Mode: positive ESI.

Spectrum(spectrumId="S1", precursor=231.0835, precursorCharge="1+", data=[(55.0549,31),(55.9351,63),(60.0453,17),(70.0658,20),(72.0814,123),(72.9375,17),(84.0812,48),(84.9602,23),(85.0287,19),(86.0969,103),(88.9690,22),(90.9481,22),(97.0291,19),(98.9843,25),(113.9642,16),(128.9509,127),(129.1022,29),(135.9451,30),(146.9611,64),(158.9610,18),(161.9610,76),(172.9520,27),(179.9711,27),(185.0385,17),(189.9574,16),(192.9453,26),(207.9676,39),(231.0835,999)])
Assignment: By mass alone: 55.0549 C4H7+. No confident formula. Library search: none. RT = 49 s

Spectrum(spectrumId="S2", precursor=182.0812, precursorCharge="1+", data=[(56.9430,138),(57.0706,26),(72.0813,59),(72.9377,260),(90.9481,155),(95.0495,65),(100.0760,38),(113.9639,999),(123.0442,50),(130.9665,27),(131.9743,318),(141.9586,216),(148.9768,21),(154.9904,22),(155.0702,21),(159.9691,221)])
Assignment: Best ion formula, uncertain: C9H12NO3+. Much of the strong signal is not assigned to this ion. RT = 59 s

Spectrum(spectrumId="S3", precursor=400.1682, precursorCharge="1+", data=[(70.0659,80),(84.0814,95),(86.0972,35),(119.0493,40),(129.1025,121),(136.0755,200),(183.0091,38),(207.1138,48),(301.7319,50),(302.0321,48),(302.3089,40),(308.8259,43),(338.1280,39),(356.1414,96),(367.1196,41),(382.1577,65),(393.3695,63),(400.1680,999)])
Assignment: By mass alone: 129.1025 C6H13N2O+, 86.0972 C5H12N+, 84.0814 C5H10N+, 70.0659 C4H8N+. No confident formula. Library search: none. RT = 83 s

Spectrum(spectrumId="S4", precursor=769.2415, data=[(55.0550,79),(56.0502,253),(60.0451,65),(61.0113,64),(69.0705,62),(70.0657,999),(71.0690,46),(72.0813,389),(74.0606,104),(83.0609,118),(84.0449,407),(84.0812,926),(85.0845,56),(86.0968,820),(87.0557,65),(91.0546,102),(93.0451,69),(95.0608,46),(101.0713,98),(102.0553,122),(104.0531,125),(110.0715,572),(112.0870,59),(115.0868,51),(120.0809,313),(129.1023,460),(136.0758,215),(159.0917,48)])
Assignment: By mass alone: 120.0809 C8H10N+, 115.0868 C5H11N2O+, 112.0870 C5H10N3+, 110.0715 C5H8N3+, 102.0553 C4H8NO2+, 101.0713 C4H9N2O+, 93.0451 C5H5N2+, 91.0546 C7H7+, 87.0557 C3H7N2O+, 86.0968 C5H12N+, 84.0812 C5H10N+, 84.0449 C4H6NO+, 83.0609 C4H7N2+, 74.0606 C3H8NO+, 72.0813 C4H10N+, 70.0657 C4H8N+, 69.0705 C5H9+, 60.0451 C2H6NO+, 56.0502 C3H6N+, 55.0550 C4H7+. No confident formula. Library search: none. RT = 144 s

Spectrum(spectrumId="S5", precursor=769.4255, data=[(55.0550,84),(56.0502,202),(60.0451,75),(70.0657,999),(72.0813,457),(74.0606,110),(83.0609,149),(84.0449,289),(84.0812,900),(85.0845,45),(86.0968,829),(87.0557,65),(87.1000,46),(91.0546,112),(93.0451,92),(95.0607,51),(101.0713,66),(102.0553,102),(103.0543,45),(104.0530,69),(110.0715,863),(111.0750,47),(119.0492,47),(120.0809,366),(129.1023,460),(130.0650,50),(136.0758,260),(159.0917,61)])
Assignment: By mass alone: 159.0917 C10H11N2+, 130.0650 C9H8N+, 120.0809 C8H10N+, 110.0715 C5H8N3+, 102.0553 C4H8NO2+, 101.0713 C4H9N2O+, 95.0607 C5H7N2+, 93.0451 C5H5N2+, 91.0546 C7H7+, 87.0557 C3H7N2O+, 86.0968 C5H12N+, 84.0812 C5H10N+, 84.0449 C4H6NO+, 83.0609 C4H7N2+, 74.0606 C3H8NO+, 72.0813 C4H10N+, 70.0657 C4H8N+, 60.0451 C2H6NO+, 56.0502 C3H6N+, 55.0550 C4H7+. No confident formula. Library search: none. RT = 144 s

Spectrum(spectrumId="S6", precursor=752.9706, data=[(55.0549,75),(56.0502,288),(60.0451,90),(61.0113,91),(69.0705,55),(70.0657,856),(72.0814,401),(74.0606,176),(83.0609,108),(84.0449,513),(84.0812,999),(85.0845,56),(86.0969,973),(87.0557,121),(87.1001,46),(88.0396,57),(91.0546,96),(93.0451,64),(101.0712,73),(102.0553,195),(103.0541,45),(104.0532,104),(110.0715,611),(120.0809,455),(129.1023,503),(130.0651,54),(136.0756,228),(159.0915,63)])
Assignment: By mass alone: 159.0915 C10H11N2+, 130.0651 C9H8N+, 120.0809 C8H10N+, 110.0715 C5H8N3+, 102.0553 C4H8NO2+, 101.0712 C4H9N2O+, 93.0451 C5H5N2+, 91.0546 C7H7+, 88.0396 C3H6NO2+, 87.0557 C3H7N2O+, 86.0969 C5H12N+, 84.0812 C5H10N+, 84.0449 C4H6NO+, 83.0609 C4H7N2+, 74.0606 C3H8NO+, 72.0814 C4H10N+, 70.0657 C4H8N+, 69.0705 C5H9+, 60.0451 C2H6NO+, 56.0502 C3H6N+, 55.0549 C4H7+. No confident formula. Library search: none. RT = 144 s

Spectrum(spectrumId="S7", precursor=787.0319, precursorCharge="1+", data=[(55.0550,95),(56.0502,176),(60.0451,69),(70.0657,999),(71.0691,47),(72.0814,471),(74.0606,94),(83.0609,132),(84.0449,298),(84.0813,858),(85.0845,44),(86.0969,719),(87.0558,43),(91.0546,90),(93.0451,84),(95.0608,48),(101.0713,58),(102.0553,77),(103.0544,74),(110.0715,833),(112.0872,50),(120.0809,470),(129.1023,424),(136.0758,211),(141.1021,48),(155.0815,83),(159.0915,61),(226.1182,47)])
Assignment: By mass alone: 159.0915 C10H11N2+, 120.0809 C8H10N+, 112.0872 C5H10N3+, 110.0715 C5H8N3+, 103.0544 C8H7+, 102.0553 C4H8NO2+, 101.0713 C4H9N2O+, 93.0451 C5H5N2+, 91.0546 C7H7+, 86.0969 C5H12N+, 84.0813 C5H10N+, 84.0449 C4H6NO+, 83.0609 C4H7N2+, 74.0606 C3H8NO+, 72.0814 C4H10N+, 70.0657 C4H8N+, 60.0451 C2H6NO+, 56.0502 C3H6N+, 55.0550 C4H7+. No confident formula. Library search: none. RT = 145 s

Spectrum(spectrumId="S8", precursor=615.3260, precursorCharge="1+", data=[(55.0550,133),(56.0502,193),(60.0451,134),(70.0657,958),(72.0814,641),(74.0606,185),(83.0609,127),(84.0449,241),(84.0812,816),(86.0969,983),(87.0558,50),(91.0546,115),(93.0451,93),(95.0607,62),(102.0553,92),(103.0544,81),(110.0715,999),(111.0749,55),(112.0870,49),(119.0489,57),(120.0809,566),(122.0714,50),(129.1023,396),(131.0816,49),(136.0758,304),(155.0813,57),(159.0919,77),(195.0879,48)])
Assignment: By mass alone: 159.0919 C10H11N2+, 120.0809 C8H10N+, 110.0715 C5H8N3+, 103.0544 C8H7+, 102.0553 C4H8NO2+, 95.0607 C5H7N2+, 93.0451 C5H5N2+, 91.0546 C7H7+, 86.0969 C5H12N+, 84.0812 C5H10N+, 84.0449 C4H6NO+, 83.0609 C4H7N2+, 74.0606 C3H8NO+, 72.0814 C4H10N+, 70.0657 C4H8N+, 60.0451 C2H6NO+, 56.0502 C3H6N+, 55.0550 C4H7+. No confident formula. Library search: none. RT = 145 s

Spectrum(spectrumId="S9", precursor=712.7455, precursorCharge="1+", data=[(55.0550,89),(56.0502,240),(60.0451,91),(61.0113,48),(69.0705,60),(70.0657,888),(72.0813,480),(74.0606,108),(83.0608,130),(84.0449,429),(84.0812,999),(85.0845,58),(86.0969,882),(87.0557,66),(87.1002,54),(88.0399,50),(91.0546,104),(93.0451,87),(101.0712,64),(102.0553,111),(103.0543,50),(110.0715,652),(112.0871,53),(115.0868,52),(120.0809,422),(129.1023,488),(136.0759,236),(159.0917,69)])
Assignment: By mass alone: 159.0917 C10H11N2+, 120.0809 C8H10N+, 115.0868 C5H11N2O+, 112.0871 C5H10N3+, 110.0715 C5H8N3+, 103.0543 C8H7+, 102.0553 C4H8NO2+, 101.0712 C4H9N2O+, 93.0451 C5H5N2+, 91.0546 C7H7+, 88.0399 C3H6NO2+, 87.0557 C3H7N2O+, 86.0969 C5H12N+, 84.0812 C5H10N+, 84.0449 C4H6NO+, 83.0608 C4H7N2+, 74.0606 C3H8NO+, 72.0813 C4H10N+, 70.0657 C4H8N+, 69.0705 C5H9+, 60.0451 C2H6NO+, 56.0502 C3H6N+, 55.0550 C4H7+. No confident formula. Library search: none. RT = 146 s

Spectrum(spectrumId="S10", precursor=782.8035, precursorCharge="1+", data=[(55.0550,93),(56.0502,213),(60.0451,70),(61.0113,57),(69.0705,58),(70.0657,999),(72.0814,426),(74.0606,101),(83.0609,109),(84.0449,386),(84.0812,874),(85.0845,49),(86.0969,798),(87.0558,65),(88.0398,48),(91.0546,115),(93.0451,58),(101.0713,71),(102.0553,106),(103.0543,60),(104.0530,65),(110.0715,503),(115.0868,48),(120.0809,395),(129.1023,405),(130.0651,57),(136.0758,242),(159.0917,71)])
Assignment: By mass alone: 159.0917 C10H11N2+, 130.0651 C9H8N+, 120.0809 C8H10N+, 110.0715 C5H8N3+, 103.0543 C8H7+, 102.0553 C4H8NO2+, 101.0713 C4H9N2O+, 93.0451 C5H5N2+, 91.0546 C7H7+, 87.0558 C3H7N2O+, 86.0969 C5H12N+, 84.0812 C5H10N+, 84.0449 C4H6NO+, 83.0609 C4H7N2+, 74.0606 C3H8NO+, 72.0814 C4H10N+, 70.0657 C4H8N+, 69.0705 C5H9+, 60.0451 C2H6NO+, 56.0502 C3H6N+, 55.0550 C4H7+. No confident formula. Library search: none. RT = 147 s

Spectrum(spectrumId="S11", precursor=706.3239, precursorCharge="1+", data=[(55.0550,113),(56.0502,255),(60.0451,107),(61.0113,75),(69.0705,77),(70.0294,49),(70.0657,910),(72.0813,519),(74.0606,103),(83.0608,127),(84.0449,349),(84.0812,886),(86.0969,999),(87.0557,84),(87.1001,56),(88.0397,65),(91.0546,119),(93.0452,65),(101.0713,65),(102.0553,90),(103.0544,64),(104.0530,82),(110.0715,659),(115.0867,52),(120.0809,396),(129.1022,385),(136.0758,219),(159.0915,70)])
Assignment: By mass alone: 159.0915 C10H11N2+, 120.0809 C8H10N+, 115.0867 C5H11N2O+, 110.0715 C5H8N3+, 103.0544 C8H7+, 102.0553 C4H8NO2+, 101.0713 C4H9N2O+, 93.0452 C5H5N2+, 91.0546 C7H7+, 88.0397 C3H6NO2+, 87.0557 C3H7N2O+, 86.0969 C5H12N+, 84.0812 C5H10N+, 84.0449 C4H6NO+, 83.0608 C4H7N2+, 74.0606 C3H8NO+, 72.0813 C4H10N+, 70.0657 C4H8N+, 69.0705 C5H9+, 60.0451 C2H6NO+, 56.0502 C3H6N+, 55.0550 C4H7+. No confident formula. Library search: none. RT = 148 s

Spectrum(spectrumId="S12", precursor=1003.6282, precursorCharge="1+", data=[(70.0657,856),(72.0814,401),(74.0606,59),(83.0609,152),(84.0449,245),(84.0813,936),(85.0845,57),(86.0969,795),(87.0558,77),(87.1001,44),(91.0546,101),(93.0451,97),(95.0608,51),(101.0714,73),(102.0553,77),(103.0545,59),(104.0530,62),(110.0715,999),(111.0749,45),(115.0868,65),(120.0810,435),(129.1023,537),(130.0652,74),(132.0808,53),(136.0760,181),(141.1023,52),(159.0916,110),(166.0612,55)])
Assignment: By mass alone: 159.0916 C10H11N2+, 136.0760 C8H10NO+, 132.0808 C9H10N+, 130.0652 C9H8N+, 120.0810 C8H10N+, 115.0868 C5H11N2O+, 110.0715 C5H8N3+, 103.0545 C8H7+, 102.0553 C4H8NO2+, 101.0714 C4H9N2O+, 95.0608 C5H7N2+, 93.0451 C5H5N2+, 91.0546 C7H7+, 87.0558 C3H7N2O+, 86.0969 C5H12N+, 84.0813 C5H10N+, 84.0449 C4H6NO+, 83.0609 C4H7N2+, 74.0606 C3H8NO+, 72.0814 C4H10N+, 70.0657 C4H8N+. No confident formula. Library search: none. RT = 149 s

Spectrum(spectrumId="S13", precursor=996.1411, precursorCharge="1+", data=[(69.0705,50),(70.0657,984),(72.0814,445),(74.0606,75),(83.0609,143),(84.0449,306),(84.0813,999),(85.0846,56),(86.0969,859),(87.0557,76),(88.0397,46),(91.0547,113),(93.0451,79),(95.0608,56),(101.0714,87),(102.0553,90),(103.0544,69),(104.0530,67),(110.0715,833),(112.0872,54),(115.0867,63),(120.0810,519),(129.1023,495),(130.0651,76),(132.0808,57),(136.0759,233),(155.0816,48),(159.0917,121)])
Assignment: By mass alone: 159.0917 C10H11N2+, 136.0759 C8H10NO+, 132.0808 C9H10N+, 130.0651 C9H8N+, 120.0810 C8H10N+, 115.0867 C5H11N2O+, 112.0872 C5H10N3+, 110.0715 C5H8N3+, 103.0544 C8H7+, 102.0553 C4H8NO2+, 101.0714 C4H9N2O+, 95.0608 C5H7N2+, 93.0451 C5H5N2+, 91.0547 C7H7+, 87.0557 C3H7N2O+, 86.0969 C5H12N+, 84.0813 C5H10N+, 84.0449 C4H6NO+, 83.0609 C4H7N2+, 74.0606 C3H8NO+, 72.0814 C4H10N+, 70.0657 C4H8N+, 69.0705 C5H9+. No confident formula. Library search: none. RT = 152 s

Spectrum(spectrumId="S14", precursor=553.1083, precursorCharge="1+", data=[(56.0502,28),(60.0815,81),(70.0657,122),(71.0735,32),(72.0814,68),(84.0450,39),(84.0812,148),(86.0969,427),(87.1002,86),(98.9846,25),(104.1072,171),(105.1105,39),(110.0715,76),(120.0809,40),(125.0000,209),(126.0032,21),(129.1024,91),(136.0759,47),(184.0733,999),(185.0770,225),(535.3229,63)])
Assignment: By mass alone: 110.0715 C5H8N3+, 104.1072 C5H14NO+, 86.0969 C5H12N+, 84.0812 C5H10N+, 72.0814 C4H10N+, 70.0657 C4H8N+, 60.0815 C3H10N+. No confident formula. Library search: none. RT = 153 s

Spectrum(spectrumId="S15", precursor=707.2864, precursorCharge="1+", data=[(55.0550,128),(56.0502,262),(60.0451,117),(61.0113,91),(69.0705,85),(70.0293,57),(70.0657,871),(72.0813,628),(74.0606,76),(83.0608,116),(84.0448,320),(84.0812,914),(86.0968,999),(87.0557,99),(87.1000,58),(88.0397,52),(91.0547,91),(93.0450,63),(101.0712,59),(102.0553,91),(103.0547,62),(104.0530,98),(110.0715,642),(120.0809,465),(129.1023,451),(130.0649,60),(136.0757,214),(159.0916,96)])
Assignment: By mass alone: 159.0916 C10H11N2+, 130.0649 C9H8N+, 120.0809 C8H10N+, 110.0715 C5H8N3+, 103.0547 C8H7+, 102.0553 C4H8NO2+, 101.0712 C4H9N2O+, 93.0450 C5H5N2+, 91.0547 C7H7+, 88.0397 C3H6NO2+, 87.0557 C3H7N2O+, 86.0968 C5H12N+, 84.0812 C5H10N+, 84.0448 C4H6NO+, 83.0608 C4H7N2+, 74.0606 C3H8NO+, 72.0813 C4H10N+, 70.0657 C4H8N+, 70.0293 C3H4NO+, 69.0705 C5H9+, 60.0451 C2H6NO+, 56.0502 C3H6N+, 55.0550 C4H7+. No confident formula. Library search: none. RT = 153 s

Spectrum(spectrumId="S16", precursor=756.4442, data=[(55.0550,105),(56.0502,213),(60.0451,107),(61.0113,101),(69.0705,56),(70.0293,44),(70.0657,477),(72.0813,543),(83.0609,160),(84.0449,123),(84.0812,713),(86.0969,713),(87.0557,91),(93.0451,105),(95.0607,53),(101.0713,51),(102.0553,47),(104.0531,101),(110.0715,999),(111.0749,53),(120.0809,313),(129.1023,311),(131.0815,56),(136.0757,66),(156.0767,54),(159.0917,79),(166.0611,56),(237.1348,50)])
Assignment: By mass alone: 159.0917 C10H11N2+, 156.0767 C6H10N3O2+, 131.0815 C5H11N2O2+, 120.0809 C8H10N+, 110.0715 C5H8N3+, 101.0713 C4H9N2O+, 95.0607 C5H7N2+, 93.0451 C5H5N2+, 87.0557 C3H7N2O+, 86.0969 C5H12N+, 84.0812 C5H10N+, 84.0449 C4H6NO+, 83.0609 C4H7N2+, 72.0813 C4H10N+, 70.0657 C4H8N+, 69.0705 C5H9+, 60.0451 C2H6NO+, 56.0502 C3H6N+, 55.0550 C4H7+. No confident formula. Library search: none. RT = 154 s

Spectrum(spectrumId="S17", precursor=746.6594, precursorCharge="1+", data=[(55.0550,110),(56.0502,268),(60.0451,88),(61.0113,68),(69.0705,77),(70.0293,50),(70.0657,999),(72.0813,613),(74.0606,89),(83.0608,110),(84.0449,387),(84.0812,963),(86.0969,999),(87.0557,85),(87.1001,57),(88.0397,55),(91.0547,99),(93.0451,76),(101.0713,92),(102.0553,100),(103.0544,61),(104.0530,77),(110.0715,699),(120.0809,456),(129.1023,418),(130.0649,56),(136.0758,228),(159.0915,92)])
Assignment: By mass alone: 159.0915 C10H11N2+, 130.0649 C9H8N+, 120.0809 C8H10N+, 110.0715 C5H8N3+, 103.0544 C8H7+, 102.0553 C4H8NO2+, 101.0713 C4H9N2O+, 93.0451 C5H5N2+, 91.0547 C7H7+, 88.0397 C3H6NO2+, 87.0557 C3H7N2O+, 86.0969 C5H12N+, 84.0812 C5H10N+, 84.0449 C4H6NO+, 83.0608 C4H7N2+, 74.0606 C3H8NO+, 72.0813 C4H10N+, 70.0657 C4H8N+, 69.0705 C5H9+, 60.0451 C2H6NO+, 56.0502 C3H6N+, 55.0550 C4H7+. Ranked ion formulas (unconfirmed): C42H88N3O7+ (97% of fragment height). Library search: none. RT = 156 s

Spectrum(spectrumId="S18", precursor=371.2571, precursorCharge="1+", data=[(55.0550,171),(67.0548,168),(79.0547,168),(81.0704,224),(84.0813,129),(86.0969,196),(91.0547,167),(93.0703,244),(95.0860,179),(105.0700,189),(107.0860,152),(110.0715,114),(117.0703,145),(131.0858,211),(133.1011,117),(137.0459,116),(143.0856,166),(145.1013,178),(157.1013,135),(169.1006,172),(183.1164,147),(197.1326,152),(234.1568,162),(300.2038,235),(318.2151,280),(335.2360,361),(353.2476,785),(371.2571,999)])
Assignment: Losses from the precursor: H2O to 353.2476. By mass alone: 157.1013 C12H13+, 145.1013 C11H13+, 143.0856 C11H11+, 133.1011 C10H13+, 131.0858 C10H11+, 117.0703 C9H9+, 110.0715 C5H8N3+, 107.0860 C8H11+, 105.0700 C8H9+, 95.0860 C7H11+, 93.0703 C7H9+, 91.0547 C7H7+, 86.0969 C5H12N+, 84.0813 C5H10N+, 81.0704 C6H9+, 79.0547 C6H7+, 67.0548 C5H7+, 55.0550 C4H7+. No confident formula. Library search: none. RT = 157 s

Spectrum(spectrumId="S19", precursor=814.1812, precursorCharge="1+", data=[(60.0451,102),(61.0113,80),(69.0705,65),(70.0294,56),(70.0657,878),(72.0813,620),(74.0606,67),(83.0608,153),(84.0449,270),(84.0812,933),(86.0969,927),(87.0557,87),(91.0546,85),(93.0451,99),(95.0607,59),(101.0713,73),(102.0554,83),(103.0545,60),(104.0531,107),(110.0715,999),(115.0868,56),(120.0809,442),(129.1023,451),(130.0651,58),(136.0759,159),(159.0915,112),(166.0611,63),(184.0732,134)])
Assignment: By mass alone: 159.0915 C10H11N2+, 136.0759 C8H10NO+, 130.0651 C9H8N+, 120.0809 C8H10N+, 115.0868 C5H11N2O+, 110.0715 C5H8N3+, 103.0545 C8H7+, 102.0554 C4H8NO2+, 101.0713 C4H9N2O+, 95.0607 C5H7N2+, 93.0451 C5H5N2+, 91.0546 C7H7+, 87.0557 C3H7N2O+, 86.0969 C5H12N+, 84.0812 C5H10N+, 84.0449 C4H6NO+, 83.0608 C4H7N2+, 74.0606 C3H8NO+, 72.0813 C4H10N+, 70.0657 C4H8N+, 70.0294 C3H4NO+, 69.0705 C5H9+, 60.0451 C2H6NO+. No confident formula. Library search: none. RT = 160 s

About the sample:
Instrument: Q Exactive Plus
Run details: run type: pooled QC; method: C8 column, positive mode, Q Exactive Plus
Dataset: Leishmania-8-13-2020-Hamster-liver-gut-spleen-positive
